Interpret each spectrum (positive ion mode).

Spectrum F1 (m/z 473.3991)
81.0684[3.7%],97.1038[7.4%],98.9862[5.9%],102.1286[4.1%],125.1329[3.3%],135.0811[8.3%] C9H11O+,147.0787[10.1%],148.0835[3.9%],149.0956[3.4%],150.1012[4.1%],151.0716[6.1%],165.0530[5.9%],165.0913[63.2%] C10H13O2+,189.1278[3.9%],199.1137[4.0%],201.1250[3.1%],203.1414[4.0%],207.0673[3.4%],207.1018[100.0%] C12H15O3+,208.1058[20.5%],251.1779[4.7%] C19H23+,258.2304[4.1%],267.1795[3.6%],269.1906[3.6%],385.3531[3.3%],430.2808[4.1%],430.3795[5.1%],431.3346[5.7%],431.3873[6.4%] C29H51O2+ (C2H2O lost),435.3579[3.1%],470.5021[4.0%],471.2802[3.3%],471.3277[28.4%],471.4375[3.4%]
ID: [M+H]+ of C31H52O3; probably alpha-TOCHOPHERYL ACETATE, CC(=O)Oc1c(C)c(C)c2c(c1C)CCC(C)(CCCC(C)CCCC(C)CCCC(C)C)O2 or a near isomer. Likely class: Prenol lipids. This scan alone may not settle the call. Estimated probability 0.87. Eluted at 605 s.
Possible structures for C31H52O3 [M+H]+ (probability): alpha-TOCHOPHERYL ACETATE, CC(=O)Oc1c(C)c(C)c2c(c1C)CCC(C)(CCCC(C)CCCC(C)CCCC(C)C)O2 (0.32); CC(=O)Oc1c(C)c(C)c2c(c1C)CCC(C)(CCCCC(C)CCCC(C)CCC(C)C)O2 (0.06); CCCCCCCCCCCCCCCCC1(C)CCc2c(C)c(OC(C)=O)c(C)c(C)c2O1 (0.05); CCC(CCCC(C)CCCC(C)C)CCC1(C)CCc2c(C)c(OC(C)=O)c(C)c(C)c2O1 (0.04); not listed (0.53)

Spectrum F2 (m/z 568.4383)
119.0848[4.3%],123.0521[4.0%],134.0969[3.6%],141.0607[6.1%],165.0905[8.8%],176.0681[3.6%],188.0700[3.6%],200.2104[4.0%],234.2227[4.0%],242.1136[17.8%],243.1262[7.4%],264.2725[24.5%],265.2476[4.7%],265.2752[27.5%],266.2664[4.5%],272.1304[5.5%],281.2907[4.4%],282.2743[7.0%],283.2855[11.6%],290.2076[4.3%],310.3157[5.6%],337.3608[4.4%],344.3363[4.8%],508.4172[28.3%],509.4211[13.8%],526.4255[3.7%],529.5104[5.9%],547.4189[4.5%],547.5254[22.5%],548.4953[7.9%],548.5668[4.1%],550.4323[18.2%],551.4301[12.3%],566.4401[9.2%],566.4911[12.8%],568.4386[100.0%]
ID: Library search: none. No confident formula. Precursor loses C2H2O to 526.4255, C2H4O2 to 508.4172. By mass alone: 119.0848 C9H11+. Eluted at 606 s.

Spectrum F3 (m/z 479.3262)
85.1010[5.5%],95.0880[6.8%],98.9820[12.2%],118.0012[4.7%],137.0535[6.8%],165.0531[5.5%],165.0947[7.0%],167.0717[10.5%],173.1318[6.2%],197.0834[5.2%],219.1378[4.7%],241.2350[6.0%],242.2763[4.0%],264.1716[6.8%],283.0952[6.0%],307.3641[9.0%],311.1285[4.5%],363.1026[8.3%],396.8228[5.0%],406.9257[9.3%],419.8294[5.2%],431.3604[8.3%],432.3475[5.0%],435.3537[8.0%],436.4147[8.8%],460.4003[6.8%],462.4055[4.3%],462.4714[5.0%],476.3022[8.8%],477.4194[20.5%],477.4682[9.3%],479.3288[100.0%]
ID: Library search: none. No confident formula. By mass alone: 173.1318 C13H17+, 85.1010 C6H13+. Eluted at 609 s.

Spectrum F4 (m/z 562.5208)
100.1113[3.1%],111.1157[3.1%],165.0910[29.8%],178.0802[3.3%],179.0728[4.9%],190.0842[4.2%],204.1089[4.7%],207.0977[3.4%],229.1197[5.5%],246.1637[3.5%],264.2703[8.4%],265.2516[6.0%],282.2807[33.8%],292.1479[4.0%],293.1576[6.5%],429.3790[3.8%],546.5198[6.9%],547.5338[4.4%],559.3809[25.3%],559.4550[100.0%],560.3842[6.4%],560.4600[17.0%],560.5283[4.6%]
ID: Tentative composition C36H68NO3+. This scan alone may not settle the call. Much of the strong signal is not assigned to this ion. Eluted at 610 s.

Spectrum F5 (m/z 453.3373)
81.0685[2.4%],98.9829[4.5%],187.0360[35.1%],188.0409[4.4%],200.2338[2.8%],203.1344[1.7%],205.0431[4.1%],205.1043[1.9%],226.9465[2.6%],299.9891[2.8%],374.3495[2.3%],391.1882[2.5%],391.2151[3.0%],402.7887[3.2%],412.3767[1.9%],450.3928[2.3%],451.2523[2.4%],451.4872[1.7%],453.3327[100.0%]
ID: Tentative composition C30H45O3+. This scan alone may not settle the call. Eluted at 610 s.

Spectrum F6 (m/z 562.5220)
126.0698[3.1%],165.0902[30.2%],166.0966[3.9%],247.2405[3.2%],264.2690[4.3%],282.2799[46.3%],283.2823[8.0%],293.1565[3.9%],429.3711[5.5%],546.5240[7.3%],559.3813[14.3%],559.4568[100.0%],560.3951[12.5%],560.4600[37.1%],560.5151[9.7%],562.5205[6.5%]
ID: Tentative composition C36H68NO3+. This scan alone may not settle the call. Much of the strong signal is not assigned to this ion. Eluted at 611 s.

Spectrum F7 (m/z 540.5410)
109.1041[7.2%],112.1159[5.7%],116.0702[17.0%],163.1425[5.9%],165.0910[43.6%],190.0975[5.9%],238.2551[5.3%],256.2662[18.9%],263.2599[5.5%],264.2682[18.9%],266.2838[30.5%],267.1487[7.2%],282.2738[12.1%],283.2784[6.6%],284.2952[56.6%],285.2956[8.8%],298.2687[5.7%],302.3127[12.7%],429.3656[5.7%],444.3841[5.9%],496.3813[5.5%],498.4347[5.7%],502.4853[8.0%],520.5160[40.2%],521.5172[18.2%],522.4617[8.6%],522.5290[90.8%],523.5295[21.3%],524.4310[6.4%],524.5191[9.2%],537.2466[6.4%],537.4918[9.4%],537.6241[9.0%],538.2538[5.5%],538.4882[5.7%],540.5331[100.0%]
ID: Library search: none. No confident formula. Precursor loses H2O to 522.5290. By mass alone: 165.0910 C10H13O2+, 116.0702 C5H10NO2+. Eluted at 611 s.

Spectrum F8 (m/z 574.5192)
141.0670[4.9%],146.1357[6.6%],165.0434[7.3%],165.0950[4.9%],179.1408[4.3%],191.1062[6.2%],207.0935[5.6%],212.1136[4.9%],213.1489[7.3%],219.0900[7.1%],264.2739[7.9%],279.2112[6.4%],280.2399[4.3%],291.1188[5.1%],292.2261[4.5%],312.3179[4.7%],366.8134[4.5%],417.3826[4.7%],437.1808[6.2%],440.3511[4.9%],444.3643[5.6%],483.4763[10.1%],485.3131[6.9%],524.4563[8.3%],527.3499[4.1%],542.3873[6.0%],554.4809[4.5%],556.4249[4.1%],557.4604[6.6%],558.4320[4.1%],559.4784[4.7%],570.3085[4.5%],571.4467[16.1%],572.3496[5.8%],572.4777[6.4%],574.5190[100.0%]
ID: Ion formula C35H69NNaO3+; adduct and structure open. Another ion of the same compound would help confirm this. Eluted at 613 s.

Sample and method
Source: Homo sapiens
Acquired on: maXis impact HD
Method: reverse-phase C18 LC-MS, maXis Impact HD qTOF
Extract: 90% ethanol-water
Material: stool (fecal swab)
Title: American Gut Phase 1 - Metabolomics
Repository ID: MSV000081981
